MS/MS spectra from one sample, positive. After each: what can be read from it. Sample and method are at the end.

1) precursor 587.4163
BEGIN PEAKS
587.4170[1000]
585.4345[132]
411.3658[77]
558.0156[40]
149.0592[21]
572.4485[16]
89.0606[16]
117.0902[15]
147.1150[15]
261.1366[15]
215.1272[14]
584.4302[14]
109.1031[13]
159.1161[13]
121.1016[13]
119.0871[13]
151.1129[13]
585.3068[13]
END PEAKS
Fragments with one fitting formula: 109.1031 C8H13+, 89.0606 C4H9O2+. Eluted at 8.4 min.

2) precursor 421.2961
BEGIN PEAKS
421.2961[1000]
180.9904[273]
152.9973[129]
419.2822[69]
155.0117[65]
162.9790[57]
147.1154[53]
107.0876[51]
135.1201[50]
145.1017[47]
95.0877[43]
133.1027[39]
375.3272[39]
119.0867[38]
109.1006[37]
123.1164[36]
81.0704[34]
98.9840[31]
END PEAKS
Best ion formula, uncertain: C25H41O5+. Eluted at 8.5 min.

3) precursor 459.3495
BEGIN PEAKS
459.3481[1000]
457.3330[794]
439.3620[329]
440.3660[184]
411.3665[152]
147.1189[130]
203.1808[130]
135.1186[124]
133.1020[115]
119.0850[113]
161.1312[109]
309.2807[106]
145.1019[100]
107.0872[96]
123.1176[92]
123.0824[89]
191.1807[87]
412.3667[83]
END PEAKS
Best ion formula, uncertain: C29H47O4+. Eluted at 8.6 min.

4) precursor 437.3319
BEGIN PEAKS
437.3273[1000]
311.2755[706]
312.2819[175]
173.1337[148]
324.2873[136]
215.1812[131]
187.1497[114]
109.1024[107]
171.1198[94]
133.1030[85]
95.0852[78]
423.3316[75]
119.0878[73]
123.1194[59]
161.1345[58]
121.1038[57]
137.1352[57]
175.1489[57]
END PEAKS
Fragments with one fitting formula: 109.1024 C8H13+. Eluted at 8.6 min.

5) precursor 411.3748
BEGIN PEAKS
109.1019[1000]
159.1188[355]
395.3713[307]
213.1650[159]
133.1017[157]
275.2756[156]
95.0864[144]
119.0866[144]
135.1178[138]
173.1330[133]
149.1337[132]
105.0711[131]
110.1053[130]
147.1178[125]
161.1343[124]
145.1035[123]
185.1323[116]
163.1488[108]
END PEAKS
Fragments with one fitting formula: 149.1337 C11H17+. Eluted at 9.3 min.

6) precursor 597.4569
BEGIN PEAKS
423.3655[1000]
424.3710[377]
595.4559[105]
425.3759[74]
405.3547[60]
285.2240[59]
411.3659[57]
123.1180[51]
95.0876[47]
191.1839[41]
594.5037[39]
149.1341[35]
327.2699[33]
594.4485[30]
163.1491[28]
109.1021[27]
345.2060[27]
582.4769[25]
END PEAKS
Likely formula C38H60O5 ([M+H]+, ion C38H61O5+). Eluted at 9.5 min.
Possible structures for C38H60O5 [M+H]+ (probability): C=C(C)C1CCC2(C=O)CCC3(C)C(CCC4C5(C)CCC(OC(=O)CC(C)(C)CC(=O)OC)C(C)(C)C5CCC43C)C12, p=0.18 | C=C(C)C1CCC2(CC=O)CCC3(C)C(CCC4C5(C)CCC(OC(=O)CC(C)(C)CC(=O)O)C(C)(C)C5CCC43C)C12, p=0.03 | other, p=0.79
Fragment ions: 423.3655 = C30H47O+ | 411.3659 = C29H47O+ | 285.2240 = C20H29O+ | 123.1180 = C9H15+ | 95.0876 = C7H11+

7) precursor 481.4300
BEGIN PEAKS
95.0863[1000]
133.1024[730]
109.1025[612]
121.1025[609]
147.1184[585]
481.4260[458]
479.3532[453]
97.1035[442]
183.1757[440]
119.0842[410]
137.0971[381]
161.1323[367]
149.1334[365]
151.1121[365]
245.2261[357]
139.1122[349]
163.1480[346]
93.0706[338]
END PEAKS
Ranked ion formulas (unconfirmed): C30H57O4+ 0.50. Fragments with one fitting formula: 121.1025 C9H13+, 109.1025 C8H13+, 97.1035 C7H13+. Eluted at 9.6 min.

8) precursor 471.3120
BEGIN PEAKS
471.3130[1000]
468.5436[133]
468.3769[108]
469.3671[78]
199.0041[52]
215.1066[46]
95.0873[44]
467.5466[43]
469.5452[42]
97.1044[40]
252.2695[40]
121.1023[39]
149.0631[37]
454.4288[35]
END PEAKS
Best ion formula, uncertain: C27H44NaO5+. Another ion of the same compound would help confirm this. Eluted at 9.6 min.

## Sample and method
Organism: Homo sapiens
Mass spectrometer: maXis
Study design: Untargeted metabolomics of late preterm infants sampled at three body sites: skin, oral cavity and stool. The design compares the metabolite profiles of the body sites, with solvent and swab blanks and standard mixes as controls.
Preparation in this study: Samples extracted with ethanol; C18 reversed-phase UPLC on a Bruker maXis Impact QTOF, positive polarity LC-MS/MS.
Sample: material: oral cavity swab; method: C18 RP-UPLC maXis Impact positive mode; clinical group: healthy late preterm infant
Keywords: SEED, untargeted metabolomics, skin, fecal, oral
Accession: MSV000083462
